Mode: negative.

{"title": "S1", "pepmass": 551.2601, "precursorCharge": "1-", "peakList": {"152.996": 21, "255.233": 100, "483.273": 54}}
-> Probably LPG 16:0, C22H45O9P, as [M-H+HCOONa]-. Another ion of the same compound would help confirm this. Estimated probability 0.72. Retention 345 s. Energy setting: 30.
Peak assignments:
  255.233 = C16H31O2-
  483.273 = C22H44O9P-

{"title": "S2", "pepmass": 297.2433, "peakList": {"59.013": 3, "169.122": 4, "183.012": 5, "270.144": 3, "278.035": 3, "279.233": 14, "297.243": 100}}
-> Ion C18H33O3-, likely [M-H]- of C18H34O3; structure open. A better scan would help confirm this. Estimated probability 0.91. Retention 335 s. Energy setting: 30.
Peak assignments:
  59.013 = C2H3O2-
  279.233 = C18H31O2-
  297.243 = C18H33O3- (precursor)

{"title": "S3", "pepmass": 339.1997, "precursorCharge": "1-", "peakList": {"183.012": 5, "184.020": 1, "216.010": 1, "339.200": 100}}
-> Best ion formula, uncertain: C19H31O3S-. Estimated probability 0.53. Retention 350 s. Energy setting: 30.
Peak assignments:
  183.012 = C8H7O3S-
  184.020 = C8H8O3S-•
  339.200 = C19H31O3S- (precursor)
Possible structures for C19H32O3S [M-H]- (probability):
  4-tridecan-3-ylbenzenesulfonic acid, CCCCCCCCCCC(CC)c1ccc(S(=O)(=O)O)cc1: 13%
  4-(5-methyldodecan-3-yl)benzenesulfonic acid, CCCCCCCC(C)CC(CC)c1ccc(S(=O)(=O)O)cc1: 4%
  4-tridecylbenzenesulfonic acid, CCCCCCCCCCCCCc1ccc(S(=O)(=O)O)cc1: 3%
  none of these: 80%

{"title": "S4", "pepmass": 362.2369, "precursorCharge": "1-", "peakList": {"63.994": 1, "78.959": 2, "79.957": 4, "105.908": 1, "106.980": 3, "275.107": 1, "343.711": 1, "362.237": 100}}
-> Tentatively Tau-C16:0, CCCCCCCCCCCCCCCC(=O)NCCS(=O)(=O)O or a related isomer (C18H37NO4S, [M-H]-). Estimated probability 0.51. Retention 338 s. Energy setting: 30.
Peak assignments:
  106.980 = C2H3O3S-
  362.237 = C18H36NO4S- (precursor)
Possible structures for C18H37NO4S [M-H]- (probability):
  Tau-C16:0, CCCCCCCCCCCCCCCC(=O)NCCS(=O)(=O)O: 51%
  none of these: 49%

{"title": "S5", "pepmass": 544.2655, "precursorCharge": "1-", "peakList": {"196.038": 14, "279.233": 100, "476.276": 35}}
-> Probably LPE 18:2, C23H44NO7P, as [M-H+HCOONa]-. Another ion of the same compound would help confirm this. Estimated probability 0.77. Retention 343 s. Energy setting: 30.
Peak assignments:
  279.233 = C18H31O2-

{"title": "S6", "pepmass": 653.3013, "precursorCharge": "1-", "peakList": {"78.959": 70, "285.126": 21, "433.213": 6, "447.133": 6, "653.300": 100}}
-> Best ion formula, uncertain: C33H51O9P2-. Estimated probability 0.64. Retention 330 s. Energy setting: 30.
Peak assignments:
  78.959 = O3P-
  285.126 = C14H22O4P-
  433.213 = C17H39O8P2-
  447.133 = C19H29O8P2-
  653.300 = C33H51O9P2- (precursor)

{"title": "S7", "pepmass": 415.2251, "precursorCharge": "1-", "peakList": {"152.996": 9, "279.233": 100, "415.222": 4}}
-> Tentatively CPA(18:2(9Z,12Z)/0:0), CCCCCC=CCC=CCCCCCCCC(=O)OCC1COP(=O)(O)O1 or a related isomer (C21H37O6P, [M-H]-). Estimated probability 0.69. Retention 335 s. Energy setting: 30.
Peak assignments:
  152.996 = C3H6O5P-
  279.233 = C18H31O2-
  415.222 = C21H36O6P- (precursor)
Possible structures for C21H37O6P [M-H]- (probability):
  CPA(18:2(9Z,12Z)/0:0), CCCCCC=CCC=CCCCCCCCC(=O)OCC1COP(=O)(O)O1: 69%
  none of these: 31%

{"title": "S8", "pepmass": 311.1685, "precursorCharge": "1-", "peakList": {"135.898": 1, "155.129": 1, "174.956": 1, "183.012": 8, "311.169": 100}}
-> Best ion formula, uncertain: C17H27O3S-. Estimated probability 0.53. Retention 332 s. Energy setting: 30.
Peak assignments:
  183.012 = C8H7O3S-
  311.169 = C17H27O3S- (precursor)
Possible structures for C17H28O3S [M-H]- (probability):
  C11-LAS, CCCCCCC(CCCC)c1ccc(S(=O)(=O)O)cc1: 30%
  4-undecan-3-ylbenzenesulfonic acid, CCCCCCCCC(CC)c1ccc(S(=O)(=O)O)cc1: 4%
  none of these: 66%

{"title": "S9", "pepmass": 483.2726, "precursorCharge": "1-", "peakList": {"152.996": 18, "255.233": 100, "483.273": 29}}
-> A weak lead: LPG 16:0, C22H45O9P, [M-H]-. Estimated probability 0.65. Retention 344 s. Energy setting: 30.
Peak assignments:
  152.996 = C3H6O5P-
  255.233 = C16H31O2-
  483.273 = C22H44O9P- (precursor)

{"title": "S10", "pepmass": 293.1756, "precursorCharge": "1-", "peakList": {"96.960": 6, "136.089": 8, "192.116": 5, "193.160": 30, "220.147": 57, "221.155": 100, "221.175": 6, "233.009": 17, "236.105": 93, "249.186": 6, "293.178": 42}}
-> [M-H]- of C17H26O4; probably CC(C)(C)C1=CC(O)(CCC(=O)O)C=C(C(C)(C)C)C1=O or a near isomer. Likely class: Prenol lipids. Estimated probability 0.82. Retention 338 s. Energy setting: 30.
Peak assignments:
  193.160 = C13H21O-
  220.147 = C14H20O2-•
  221.155 = C14H21O2-
  236.105 = C13H16O4-•
  249.186 = C16H25O2-
  293.178 = C17H25O4- (precursor)
Possible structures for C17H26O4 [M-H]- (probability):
  CC(C)(C)C1=CC(O)(CCC(=O)O)C=C(C(C)(C)C)C1=O: 44%
  none of these: 56%

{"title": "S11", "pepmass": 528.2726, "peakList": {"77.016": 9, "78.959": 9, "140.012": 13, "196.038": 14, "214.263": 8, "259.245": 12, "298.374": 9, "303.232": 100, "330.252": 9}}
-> Ion C26H43NO8P-, likely [M-H]- of C26H44NO8P; structure open. Estimated probability 0.84. Retention 335 s. Energy setting: 30.
Peak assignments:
  78.959 = O3P-
  140.012 = C2H7NO4P-
  196.038 = C5H11NO5P-
  303.232 = C20H31O2-
Possible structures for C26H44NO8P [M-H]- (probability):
  CCCCCC=CCC=CCC=CCC=CCCCC(=O)OC(COC=O)COP(=O)(O)OCCN (in silico): 12%
  CCCCCC=CCC=CCC=CCC=CCCCC(=O)OCC(COP(=O)(O)OCCN)OC=O (in silico): 6%
  none of these: 82%

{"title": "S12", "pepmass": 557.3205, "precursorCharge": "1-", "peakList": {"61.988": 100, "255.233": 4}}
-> Composition C26H52ClNO7P-; not identified further. What was isolated is the M+1 isotope of that ion. Estimated probability 0.95. Retention 355 s. Energy setting: 30.

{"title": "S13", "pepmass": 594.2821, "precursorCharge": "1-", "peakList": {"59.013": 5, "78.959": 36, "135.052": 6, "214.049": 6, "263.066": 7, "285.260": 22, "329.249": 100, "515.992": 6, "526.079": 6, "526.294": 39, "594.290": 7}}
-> No confident formula. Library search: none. Retention 351 s. Energy setting: 30.

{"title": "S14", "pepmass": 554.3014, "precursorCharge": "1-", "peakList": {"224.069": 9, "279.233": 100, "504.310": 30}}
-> Probably LPC 18:2, C26H50NO7P, as [M+Cl]-. Estimated probability 0.70. Retention 334 s. Energy setting: 30.
Peak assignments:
  279.233 = C18H31O2-

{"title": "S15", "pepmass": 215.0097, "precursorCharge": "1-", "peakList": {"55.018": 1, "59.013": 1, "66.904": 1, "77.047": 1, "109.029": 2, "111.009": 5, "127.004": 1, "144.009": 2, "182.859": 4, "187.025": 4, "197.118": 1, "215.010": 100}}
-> Best ion formula, uncertain: C10H3N2O4-. A better scan would help confirm this. Retention 343 s. Energy setting: 30.

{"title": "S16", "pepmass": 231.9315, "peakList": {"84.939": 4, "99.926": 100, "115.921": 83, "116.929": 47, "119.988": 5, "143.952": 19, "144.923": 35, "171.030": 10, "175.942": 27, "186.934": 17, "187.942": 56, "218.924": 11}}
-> Likely inorganic or metal-containing ion. Estimated probability 0.80. Retention 337 s. Energy setting: 30.

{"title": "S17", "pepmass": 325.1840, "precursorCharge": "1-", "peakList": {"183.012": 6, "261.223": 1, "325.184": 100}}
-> Ion C18H29O3S-, likely [M-H]- of C18H30O3S; structure open. A better scan would help confirm this. Estimated probability 0.93. Retention 332 s. Energy setting: 30.
Peak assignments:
  183.012 = C8H7O3S-
  261.223 = C18H29O-
  325.184 = C18H29O3S- (precursor)
Possible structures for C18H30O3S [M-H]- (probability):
  4-dodecan-3-ylbenzenesulfonic acid, CCCCCCCCCC(CC)c1ccc(S(=O)(=O)O)cc1: 16%
  4-dodecan-6-ylbenzenesulfonic acid, CCCCCCC(CCCCC)c1ccc(S(=O)(=O)O)cc1: 11%
  4-dodecan-2-ylbenzenesulfonic acid, CCCCCCCCCCC(C)c1ccc(S(=O)(=O)O)cc1: 6%
  Dodecylbenzenesulfonic acid, CCCCCCCCCCCCc1ccc(S(=O)(=O)O)cc1: 5%
  none of these: 62%

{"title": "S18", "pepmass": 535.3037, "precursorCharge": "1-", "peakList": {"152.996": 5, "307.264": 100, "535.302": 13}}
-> A weak lead: LPG 20:2, C26H49O9P, [M-H]-. Estimated probability 0.51. Retention 355 s. Energy setting: 30.
Peak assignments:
  152.996 = C3H6O5P-
  307.264 = C20H35O2-
  535.302 = C26H48O9P- (precursor)

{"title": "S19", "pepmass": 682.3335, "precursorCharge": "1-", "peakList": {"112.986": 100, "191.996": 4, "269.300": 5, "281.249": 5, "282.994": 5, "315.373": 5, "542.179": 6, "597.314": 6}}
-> Best ion formula, uncertain: C32H54NNaO11P-. Another ion of the same compound would help confirm this. Estimated probability 0.56. Retention 340 s. Energy setting: 30.
Peak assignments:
  112.986 = C2H2NaO4-
  281.249 = C18H33O2-

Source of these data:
Instrument: Thermo Q Exactive Orbitrap
Method: negative mode
Run type: pooled QC
Sample metadata: chromatography: Reversed phase; Imtakt Cadenza CD-C18 (150 x 2.1mm, 3um); treatment: Control Diet; genotype: WT
Data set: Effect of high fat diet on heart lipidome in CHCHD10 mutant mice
